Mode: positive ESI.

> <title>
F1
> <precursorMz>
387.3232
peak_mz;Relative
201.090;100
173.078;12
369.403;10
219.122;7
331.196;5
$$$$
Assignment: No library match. Ranked ion formulas (unconfirmed): C26H43O2+ 0.54. Eluted at 2374 s.

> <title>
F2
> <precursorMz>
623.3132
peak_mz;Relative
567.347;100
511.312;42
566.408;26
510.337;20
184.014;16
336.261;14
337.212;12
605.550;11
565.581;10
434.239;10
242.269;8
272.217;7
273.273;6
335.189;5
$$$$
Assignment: Ion formula probably C33H51O7P2+. The selected precursor is its M+2 isotope peak. Eluted at 2323 s.

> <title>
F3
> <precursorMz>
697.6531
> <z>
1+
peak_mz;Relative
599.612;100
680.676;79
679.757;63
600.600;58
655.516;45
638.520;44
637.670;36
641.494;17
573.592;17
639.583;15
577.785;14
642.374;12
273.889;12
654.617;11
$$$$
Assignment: Reads as inorganic or metal-containing ion. Estimated probability 0.65. Eluted at 2284 s.

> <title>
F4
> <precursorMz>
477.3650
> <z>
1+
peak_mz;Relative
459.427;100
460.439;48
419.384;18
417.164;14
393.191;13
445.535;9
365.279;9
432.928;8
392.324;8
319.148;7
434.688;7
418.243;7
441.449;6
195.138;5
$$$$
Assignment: Ion formula probably C28H49N2O4+. This scan alone may not settle the call. Some main peaks are unassigned, so the spectrum may be mixed. Eluted at 2354 s.

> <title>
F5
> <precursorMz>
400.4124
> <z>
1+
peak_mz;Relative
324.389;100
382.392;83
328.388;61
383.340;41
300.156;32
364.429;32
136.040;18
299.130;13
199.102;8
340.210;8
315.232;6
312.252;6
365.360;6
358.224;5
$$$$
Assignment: Ion formula probably C25H54NO2+. This scan alone may not settle the call. Eluted at 2218 s.

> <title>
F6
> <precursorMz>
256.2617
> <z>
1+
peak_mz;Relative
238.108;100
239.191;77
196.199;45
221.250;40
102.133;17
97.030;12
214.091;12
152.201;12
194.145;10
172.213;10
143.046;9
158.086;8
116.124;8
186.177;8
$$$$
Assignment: Ion formula probably C16H34NO+. Some main peaks are unassigned, so the spectrum may be mixed. Eluted at 2288 s.

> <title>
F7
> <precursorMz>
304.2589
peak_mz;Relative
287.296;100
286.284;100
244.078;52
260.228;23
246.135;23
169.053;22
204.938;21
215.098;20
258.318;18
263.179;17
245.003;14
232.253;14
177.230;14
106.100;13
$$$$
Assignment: Ion formula C18H35NNaO+; adduct and structure open. Another ion of the same compound would help confirm this. Some main peaks are unassigned, so the spectrum may be mixed. Eluted at 2348 s.

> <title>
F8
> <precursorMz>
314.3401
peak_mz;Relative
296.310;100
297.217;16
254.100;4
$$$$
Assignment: Ion formula probably C20H44NO+. This scan alone may not settle the call. Eluted at 2313 s.

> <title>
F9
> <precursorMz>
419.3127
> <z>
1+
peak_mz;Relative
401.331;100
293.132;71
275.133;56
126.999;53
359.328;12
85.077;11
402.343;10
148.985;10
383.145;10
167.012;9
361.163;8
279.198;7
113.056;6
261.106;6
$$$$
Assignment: Ion formula C26H43O4+; adduct and structure open. This scan alone may not settle the call. Some main peaks are unassigned, so the spectrum may be mixed. Eluted at 2205 s.

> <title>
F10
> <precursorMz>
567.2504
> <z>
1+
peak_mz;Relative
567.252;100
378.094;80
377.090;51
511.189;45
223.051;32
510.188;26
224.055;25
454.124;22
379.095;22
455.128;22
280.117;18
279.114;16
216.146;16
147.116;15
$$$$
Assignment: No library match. No formula scored well. Neutral losses: C4H8 to 511.189. By mass alone: 147.116 C11H15+. Eluted at 2240 s.

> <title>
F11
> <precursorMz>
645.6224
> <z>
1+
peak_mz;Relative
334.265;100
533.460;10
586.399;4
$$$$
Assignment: Ion formula C40H82N2NaO2+; adduct and structure open. Another ion of the same compound would help confirm this. Eluted at 2344 s.

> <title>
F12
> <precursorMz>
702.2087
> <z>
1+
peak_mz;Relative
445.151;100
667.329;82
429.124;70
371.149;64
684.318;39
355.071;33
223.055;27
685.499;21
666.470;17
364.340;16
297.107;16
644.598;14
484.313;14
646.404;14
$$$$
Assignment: Reads as siloxane background ion. This scan alone may not settle the call. Estimated probability 0.93. Eluted at 2295 s.

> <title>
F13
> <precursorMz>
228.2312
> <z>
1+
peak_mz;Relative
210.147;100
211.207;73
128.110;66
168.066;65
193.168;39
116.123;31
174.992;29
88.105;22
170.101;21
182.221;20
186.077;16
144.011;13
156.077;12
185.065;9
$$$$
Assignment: Ion formula probably C14H30NO+. This scan alone may not settle the call. Some main peaks are unassigned, so the spectrum may be mixed. Eluted at 2360 s.

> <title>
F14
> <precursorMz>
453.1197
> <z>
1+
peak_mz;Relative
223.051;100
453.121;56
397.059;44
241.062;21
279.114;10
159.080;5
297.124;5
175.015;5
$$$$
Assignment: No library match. Ranked ion formulas (unconfirmed): C21H27O7P2+ 0.38. Neutral losses: C4H8 to 397.059. Eluted at 2243 s.

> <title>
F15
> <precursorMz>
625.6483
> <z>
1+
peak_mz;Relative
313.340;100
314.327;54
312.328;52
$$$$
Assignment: Ion formula probably C40H83N2O2+. The selected precursor is its M+2 isotope peak. Eluted at 2356 s.

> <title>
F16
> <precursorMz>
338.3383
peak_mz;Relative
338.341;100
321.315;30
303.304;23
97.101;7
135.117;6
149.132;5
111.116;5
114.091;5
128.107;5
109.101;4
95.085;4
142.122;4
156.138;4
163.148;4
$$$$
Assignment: Tentatively the lipid FA 22:1 amide (C22H43NO, [M+H]+). Estimated probability 0.51. Eluted at 2258 s.
Peak formulas, by exact mass: 95.085: C7H11+; 97.101: C7H13+; 109.101: C8H13+; 111.116: C8H15+; 114.091: C6H12NO+; 128.107: C7H14NO+; 135.117: C10H15+; 142.122: C8H16NO+; 149.132: C11H17+; 156.138: C9H18NO+; 163.148: C12H19+; 303.304: C22H39+ (H2O + NH3 lost); 321.315: C22H41O+ (NH3 lost); 338.341: precursor

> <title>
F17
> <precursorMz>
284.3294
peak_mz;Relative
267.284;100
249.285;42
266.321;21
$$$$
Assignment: Ion formula probably C19H42N+. Some main peaks are unassigned, so the spectrum may be mixed. Eluted at 2204 s.

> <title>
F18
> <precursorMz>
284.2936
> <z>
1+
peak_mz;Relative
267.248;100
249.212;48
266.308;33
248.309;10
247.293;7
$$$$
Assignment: Ion formula probably C18H38NO+. Some main peaks are unassigned, so the spectrum may be mixed. Eluted at 2329 s.

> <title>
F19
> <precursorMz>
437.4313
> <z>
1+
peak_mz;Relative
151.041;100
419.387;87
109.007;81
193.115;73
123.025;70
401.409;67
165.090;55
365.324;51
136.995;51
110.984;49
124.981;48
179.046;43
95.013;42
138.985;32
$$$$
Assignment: Ion formula C29H57O2+; adduct and structure open. This scan alone may not settle the call. Some main peaks are unassigned, so the spectrum may be mixed. Eluted at 2292 s.

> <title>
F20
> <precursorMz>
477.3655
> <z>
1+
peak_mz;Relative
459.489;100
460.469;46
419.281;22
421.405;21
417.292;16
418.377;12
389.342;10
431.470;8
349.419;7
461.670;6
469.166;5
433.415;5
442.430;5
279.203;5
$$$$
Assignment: Ion formula probably C28H49N2O4+. This scan alone may not settle the call. Eluted at 2285 s.

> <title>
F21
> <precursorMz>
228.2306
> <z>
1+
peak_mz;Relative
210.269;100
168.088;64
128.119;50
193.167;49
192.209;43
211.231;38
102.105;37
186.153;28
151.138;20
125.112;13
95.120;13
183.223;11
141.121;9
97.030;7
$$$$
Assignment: Ion formula probably C14H30NO+. Some main peaks are unassigned, so the spectrum may be mixed. Eluted at 2300 s.

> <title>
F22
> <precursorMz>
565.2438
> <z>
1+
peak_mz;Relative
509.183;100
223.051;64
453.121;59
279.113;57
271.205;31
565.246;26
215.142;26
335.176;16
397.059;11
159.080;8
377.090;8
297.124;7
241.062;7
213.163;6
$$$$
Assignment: Ion formula probably C29H43O7P2+. Estimated probability 0.58. Eluted at 2229 s.
Peak formulas, by exact mass: 159.080: C11H11O+; 213.163: C16H21+; 215.142: C15H19O+; 223.051: C11H12O3P+; 241.062: C11H14O4P+; 271.205: C19H27O+; 279.113: C15H20O3P+; 297.124: C15H22O4P+; 335.176: C19H28O3P+; 377.090: C15H23O7P2+; 397.059: C17H19O7P2+; 453.121: C21H27O7P2+; 509.183: C25H35O7P2+ (C4H8 lost); 565.246: precursor

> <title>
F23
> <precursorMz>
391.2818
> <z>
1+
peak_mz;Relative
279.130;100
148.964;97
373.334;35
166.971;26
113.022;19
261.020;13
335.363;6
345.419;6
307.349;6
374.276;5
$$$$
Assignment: Ion formula probably C24H39O4+. Some main peaks are unassigned, so the spectrum may be mixed. Eluted at 2371 s.

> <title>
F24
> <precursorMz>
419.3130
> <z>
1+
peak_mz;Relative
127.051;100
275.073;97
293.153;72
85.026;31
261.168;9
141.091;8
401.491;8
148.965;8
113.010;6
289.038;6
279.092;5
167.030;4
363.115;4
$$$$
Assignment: Ion formula C26H43O4+; adduct and structure open. This scan alone may not settle the call. Some main peaks are unassigned, so the spectrum may be mixed. Eluted at 2267 s.

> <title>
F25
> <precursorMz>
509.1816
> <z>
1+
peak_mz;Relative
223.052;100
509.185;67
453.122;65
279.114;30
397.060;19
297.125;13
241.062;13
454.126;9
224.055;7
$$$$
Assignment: Reads as metal adduct ion. Estimated probability 0.66. Eluted at 2231 s.

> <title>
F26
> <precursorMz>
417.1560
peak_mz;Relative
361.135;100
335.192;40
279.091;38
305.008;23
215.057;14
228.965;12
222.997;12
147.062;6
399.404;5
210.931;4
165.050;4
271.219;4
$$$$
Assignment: Ion formula probably C19H31O6P2+. This scan alone may not settle the call. Eluted at 2275 s.

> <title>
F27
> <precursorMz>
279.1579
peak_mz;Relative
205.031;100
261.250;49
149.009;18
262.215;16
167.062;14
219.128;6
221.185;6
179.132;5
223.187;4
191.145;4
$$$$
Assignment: Ion formula C16H23O4+; adduct and structure open. This scan alone may not settle the call. Some main peaks are unassigned, so the spectrum may be mixed. Eluted at 2349 s.

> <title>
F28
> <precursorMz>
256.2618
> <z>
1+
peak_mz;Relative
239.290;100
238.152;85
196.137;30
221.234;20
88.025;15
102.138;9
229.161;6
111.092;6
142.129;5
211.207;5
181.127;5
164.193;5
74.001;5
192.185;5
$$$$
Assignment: Ion formula probably C16H34NO+. Some main peaks are unassigned, so the spectrum may be mixed. Eluted at 2355 s.

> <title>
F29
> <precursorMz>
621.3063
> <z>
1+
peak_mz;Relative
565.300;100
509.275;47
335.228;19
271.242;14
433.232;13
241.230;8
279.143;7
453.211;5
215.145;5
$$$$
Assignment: Ion formula C33H51O7P2+; adduct and structure open. This scan alone may not settle the call. Eluted at 2223 s.

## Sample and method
Sample origin: Homo sapiens
Mass spectrometer: LTQ Orbitrap Velos
Material: Calu-3 2B4 cells
Treatment: MERS-CoV delta16 mutant infection
Time: 7 hours
Method: lipidomics, positive mode
Data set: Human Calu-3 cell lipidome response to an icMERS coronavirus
